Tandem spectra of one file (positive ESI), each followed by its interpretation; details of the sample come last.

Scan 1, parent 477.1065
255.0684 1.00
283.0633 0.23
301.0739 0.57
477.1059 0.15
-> [M+H]+ of C22H21ClN2O8; a weak lead is CN1C(=O)C(OC2OC(C(=O)O)C(O)C(O)C2O)N=C(c2ccccc2)c2cc(Cl)ccc21 or something close to it. Likely class: Organooxygen compounds. (p = 0.70). It comes off at 5.9 min.
Chance of each structure for C22H21ClN2O8 [M+H]+: CN1C(=O)C(OC2OC(C(=O)O)C(O)C(O)C2O)N=C(c2ccccc2)c2cc(Cl)ccc21: 70%; not listed: 30%

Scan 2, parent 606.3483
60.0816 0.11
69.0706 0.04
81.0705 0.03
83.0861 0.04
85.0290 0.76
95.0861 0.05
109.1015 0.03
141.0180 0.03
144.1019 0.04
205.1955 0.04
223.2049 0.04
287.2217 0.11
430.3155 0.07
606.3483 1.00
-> Peaks explained: 95.0861 C7H11+, 85.0290 C4H5O2+, 60.0816 C3H10N+. Ion C29H52NO12+, likely [M+H]+ of C29H51NO12; structure open. (p = 0.85). It comes off at 5.9 min.
Chance of each structure for C29H51NO12 [M+H]+: C[N+](C)(C)CC(CC(=O)[O-])OC(=O)CCCCCCCCCCCCCCC(=O)OC1OC(C(=O)O)C(O)C(O)C1O (in silico): 19%; not listed: 81%

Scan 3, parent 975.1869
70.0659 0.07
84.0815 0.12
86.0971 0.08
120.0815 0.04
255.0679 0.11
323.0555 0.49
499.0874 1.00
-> [2M+Na]+ of C22H21ClN2O8; a weak lead is CN1C(=O)C(OC2OC(C(=O)O)C(O)C(O)C2O)N=C(c2ccccc2)c2cc(Cl)ccc21 or something close to it. Another ion of the same compound would help confirm this. (p = 0.63). It comes off at 6.0 min.

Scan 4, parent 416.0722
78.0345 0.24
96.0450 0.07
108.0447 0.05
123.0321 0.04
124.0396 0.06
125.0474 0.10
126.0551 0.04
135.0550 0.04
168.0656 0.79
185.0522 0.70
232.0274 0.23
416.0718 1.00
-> Best ion formula, uncertain: C16H16F2N3O6S+. Likely class: Benzimidazoles. (p = 0.83). It comes off at 6.0 min.

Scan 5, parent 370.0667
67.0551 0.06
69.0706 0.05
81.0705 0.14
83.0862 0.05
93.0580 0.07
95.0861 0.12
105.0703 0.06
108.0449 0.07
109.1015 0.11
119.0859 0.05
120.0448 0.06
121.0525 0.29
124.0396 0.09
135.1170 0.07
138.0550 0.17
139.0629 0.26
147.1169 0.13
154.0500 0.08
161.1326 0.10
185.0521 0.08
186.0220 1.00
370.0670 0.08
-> [M+H]+ of C15H13F2N3O4S; best candidate, uncertain: COc1c(CS(=O)c2nc3ccc(OC(F)F)cc3[nH]2)[nH]ccc1=O. Likely class: Benzimidazoles. (p = 0.56). It comes off at 6.0 min.
Chance of each structure for C15H13F2N3O4S [M+H]+: COc1c(CS(=O)c2nc3ccc(OC(F)F)cc3[nH]2)[nH]ccc1=O: 56%; COc1ccnc(CS(=O)c2nc3ccc(OC(F)F)cc3[nH]2)c1O (in silico): 3%; not listed: 41%

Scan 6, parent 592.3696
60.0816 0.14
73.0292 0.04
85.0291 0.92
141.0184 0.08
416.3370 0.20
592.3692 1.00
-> Ion C29H54NO11+, likely [M+H]+ of C29H53NO11; structure open. Likely class: Fatty Acyls. (p = 0.85). It comes off at 6.0 min.
Chance of each structure for C29H53NO11 [M+H]+: C[N+](C)(C)CC(CC(=O)[O-])OC(=O)CCCCCCCCCCCCCCCOC1OC(C(=O)O)C(O)C(O)C1O (in silico): 17%; not listed: 83%

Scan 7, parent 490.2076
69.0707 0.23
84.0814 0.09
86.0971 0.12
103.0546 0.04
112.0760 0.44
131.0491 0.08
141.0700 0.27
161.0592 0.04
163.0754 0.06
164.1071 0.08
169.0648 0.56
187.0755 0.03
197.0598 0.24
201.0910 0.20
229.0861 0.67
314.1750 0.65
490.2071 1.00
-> Assigned ions: 229.0861 C14H13O3+, 169.0648 C12H9O+, 141.0700 C11H9+, 112.0760 C6H10NO+. Ion C25H32NO9+, likely [M+H]+ of C25H31NO9; structure open. Likely class: Organooxygen compounds. (p = 0.88). It comes off at 6.0 min.
Chance of each structure for C25H31NO9 [M+H]+: COc1cc(C=CC=CC=CC(=O)N2CCCCC2)ccc1OC1OC(C(=O)O)C(O)C(O)C1O (in silico): 15%; not listed: 85%

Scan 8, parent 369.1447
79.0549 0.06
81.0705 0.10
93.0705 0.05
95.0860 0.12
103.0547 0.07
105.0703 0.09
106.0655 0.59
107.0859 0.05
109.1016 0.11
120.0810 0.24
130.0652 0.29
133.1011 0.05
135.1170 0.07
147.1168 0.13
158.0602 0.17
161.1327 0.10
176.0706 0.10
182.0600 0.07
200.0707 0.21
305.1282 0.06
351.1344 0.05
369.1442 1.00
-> Assigned ions: 200.0707 C12H10NO2+, 158.0602 C10H8NO+, 147.1168 C11H15+, 130.0652 C9H8N+, 120.0810 C8H10N+, 106.0655 C7H8N+. Ion C20H21N2O5+, likely [M+H]+ of C20H20N2O5; structure open. (p = 0.80). It comes off at 6.1 min.

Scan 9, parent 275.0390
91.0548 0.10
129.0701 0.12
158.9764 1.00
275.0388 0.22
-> Best ion formula, uncertain: C16H13Cl2+. (p = 0.80). It comes off at 6.1 min.

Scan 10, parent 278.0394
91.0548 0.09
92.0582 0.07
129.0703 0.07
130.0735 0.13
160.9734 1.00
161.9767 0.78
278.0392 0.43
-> Reads as inorganic or metal-containing ion. (p = 0.80). It comes off at 6.1 min.

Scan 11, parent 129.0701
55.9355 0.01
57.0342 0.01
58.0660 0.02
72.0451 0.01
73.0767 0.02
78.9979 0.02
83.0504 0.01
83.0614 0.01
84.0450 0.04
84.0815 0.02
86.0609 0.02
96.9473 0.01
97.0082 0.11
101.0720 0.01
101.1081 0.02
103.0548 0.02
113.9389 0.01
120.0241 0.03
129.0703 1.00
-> Low-mass fragments fit 103.0548 C8H7+. No confident formula. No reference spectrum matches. It comes off at 6.1 min.

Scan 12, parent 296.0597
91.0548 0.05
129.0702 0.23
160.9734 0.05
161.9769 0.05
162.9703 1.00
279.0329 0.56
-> Low-mass fragments fit 129.0702 C10H9+, 91.0548 C7H7+. Ranked ion formulas (unconfirmed): C13H14NO5S+ 0.51. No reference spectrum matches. It comes off at 6.1 min.

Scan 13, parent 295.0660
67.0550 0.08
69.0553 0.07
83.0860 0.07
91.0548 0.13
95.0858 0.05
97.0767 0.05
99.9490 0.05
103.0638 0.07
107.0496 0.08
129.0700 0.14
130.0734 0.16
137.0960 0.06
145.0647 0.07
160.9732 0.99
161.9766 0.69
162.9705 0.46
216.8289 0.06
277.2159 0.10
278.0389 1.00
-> Low-mass fragments fit 91.0548 C7H7+, 83.0860 C6H11+, 67.0550 C5H7+. No confident formula. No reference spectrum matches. It comes off at 6.1 min.

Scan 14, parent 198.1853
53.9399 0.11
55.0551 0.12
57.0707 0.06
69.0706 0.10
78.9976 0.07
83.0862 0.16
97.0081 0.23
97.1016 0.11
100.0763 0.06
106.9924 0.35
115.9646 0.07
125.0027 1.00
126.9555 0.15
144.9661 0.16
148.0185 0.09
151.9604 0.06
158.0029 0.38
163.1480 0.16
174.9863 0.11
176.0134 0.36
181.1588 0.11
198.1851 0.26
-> Mass differences fit NH3 to 181.1588, H2O + NH3 to 163.1480. Best ion formula, uncertain: C12H24NO+. Some main peaks are unassigned, so the spectrum may be mixed. It comes off at 6.2 min.

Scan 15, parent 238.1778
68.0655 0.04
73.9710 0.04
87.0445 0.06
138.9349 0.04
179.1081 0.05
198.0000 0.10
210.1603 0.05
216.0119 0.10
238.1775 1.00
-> The ion is C12H25NNaO2+. Another ion of the same compound would help confirm this. It comes off at 6.2 min.

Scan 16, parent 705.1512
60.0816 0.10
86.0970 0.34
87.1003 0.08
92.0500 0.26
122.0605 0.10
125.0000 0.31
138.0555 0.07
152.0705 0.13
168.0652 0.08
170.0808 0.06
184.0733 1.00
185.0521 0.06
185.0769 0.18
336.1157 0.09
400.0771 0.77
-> Low-mass fragments fit 122.0605 C7H8NO+, 92.0500 C6H6N+, 86.0970 C5H12N+. No confident formula. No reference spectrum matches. It comes off at 6.2 min.

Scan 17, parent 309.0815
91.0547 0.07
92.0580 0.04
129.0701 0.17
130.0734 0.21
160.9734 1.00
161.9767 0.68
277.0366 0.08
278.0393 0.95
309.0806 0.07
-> Mass differences fit CH5N to 278.0393. Low-mass fragments fit 91.0547 C7H7+. No confident formula. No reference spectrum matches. It comes off at 6.2 min.

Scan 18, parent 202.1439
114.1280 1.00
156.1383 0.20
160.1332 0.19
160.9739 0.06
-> Mass differences fit C2H2O to 160.1332, CH2O2 to 156.1383. Fragments: 160.1332 C8H18NO2+, 156.1383 C9H18NO+, 114.1280 C7H16N+. [M+H]+ of C10H19NO3, probably N-Acetylaminooctanoic acid, CCCCCCC(NC(C)=O)C(=O)O. Likely class: Carboxylic acids and derivatives. (p = 0.73). It comes off at 6.2 min.
Chance of each structure for C10H19NO3 [M+H]+: N-Acetylaminooctanoic acid, CCCCCCC(NC(C)=O)C(=O)O: 73%; not listed: 27%

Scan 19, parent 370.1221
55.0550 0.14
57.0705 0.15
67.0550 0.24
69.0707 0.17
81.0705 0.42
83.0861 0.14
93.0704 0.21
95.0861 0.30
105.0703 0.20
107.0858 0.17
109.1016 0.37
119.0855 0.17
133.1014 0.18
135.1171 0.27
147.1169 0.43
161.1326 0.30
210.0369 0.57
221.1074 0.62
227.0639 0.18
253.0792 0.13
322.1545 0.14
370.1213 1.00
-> Ion C19H20N3O3S+, likely [M+H]+ of C19H19N3O3S; structure open. This scan alone may not settle the call. (p = 0.85). It comes off at 6.3 min.
Chance of each structure for C19H19N3O3S [M+H]+: O=C(O)C[N+]1([O-])CCN(C2=Nc3ccccc3Sc3ccccc32)CC1 (in silico): 15%; not listed: 85%

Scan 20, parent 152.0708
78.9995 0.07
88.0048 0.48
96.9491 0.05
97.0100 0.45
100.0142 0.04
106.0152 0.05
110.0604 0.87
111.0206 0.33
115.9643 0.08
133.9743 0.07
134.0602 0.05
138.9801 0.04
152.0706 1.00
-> Mass differences fit C2H2O to 110.0604. Fragment formulas: 134.0602 C8H8NO+, 110.0604 C6H8NO+. C8H9NO2, seen as [M+H]+; assigned to Acetaminophen, CC(=O)Nc1ccc(O)cc1. It comes off at 6.3 min.

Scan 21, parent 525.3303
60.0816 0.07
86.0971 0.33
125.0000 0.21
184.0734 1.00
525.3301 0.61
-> Likely the lipid PC 16:1 (C24H46NO8P, [M+NH4]+). (p = 0.80). It comes off at 6.3 min.

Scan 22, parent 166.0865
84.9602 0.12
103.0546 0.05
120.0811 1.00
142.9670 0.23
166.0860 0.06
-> Mass differences fit CH2O2 to 120.0811. Best ion formula, uncertain: C9H12NO2+. This scan alone may not settle the call. (p = 0.88). It comes off at 6.3 min.

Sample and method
Source: Homo sapiens
Study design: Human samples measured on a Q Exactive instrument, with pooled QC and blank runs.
Method: Q Exactive
Title: data grenoble-08-06-2020-blabla
